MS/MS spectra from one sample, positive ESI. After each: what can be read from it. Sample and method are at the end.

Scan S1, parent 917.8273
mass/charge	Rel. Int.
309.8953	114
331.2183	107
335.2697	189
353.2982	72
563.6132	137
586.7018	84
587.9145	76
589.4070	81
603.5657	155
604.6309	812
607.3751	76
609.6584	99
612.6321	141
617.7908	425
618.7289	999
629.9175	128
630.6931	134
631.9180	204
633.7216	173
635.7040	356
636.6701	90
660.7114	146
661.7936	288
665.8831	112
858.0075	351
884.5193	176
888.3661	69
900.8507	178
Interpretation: Composition C57H109N2O6+; not identified further. This ion alone may not settle the call. Observed at 1713 s.

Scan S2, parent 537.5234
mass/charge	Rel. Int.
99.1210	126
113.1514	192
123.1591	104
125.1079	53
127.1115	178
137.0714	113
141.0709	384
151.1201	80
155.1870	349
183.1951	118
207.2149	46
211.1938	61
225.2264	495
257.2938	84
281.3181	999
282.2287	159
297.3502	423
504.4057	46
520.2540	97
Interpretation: By mass alone: 137.0714 C7H9N2O+, 125.1079 C7H13N2+. Observed at 1729 s.

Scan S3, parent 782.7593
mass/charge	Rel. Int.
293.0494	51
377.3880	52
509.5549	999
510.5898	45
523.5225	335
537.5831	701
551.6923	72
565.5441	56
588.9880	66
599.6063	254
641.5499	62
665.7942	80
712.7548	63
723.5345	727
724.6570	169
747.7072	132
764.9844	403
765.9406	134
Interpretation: Tentative composition C49H100NO5+. Observed at 1732 s.

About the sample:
Organism: Homo sapiens
MS platform: LTQ Orbitrap Velos
Sample metadata: genotype: empty vector control; material: cultured cells (lipid extract); strain: HEK293T cell line; method: positive ion mode lipidomics, LC-MS/MS
Study: A global lipid map defines a network essential for Zika virus replication
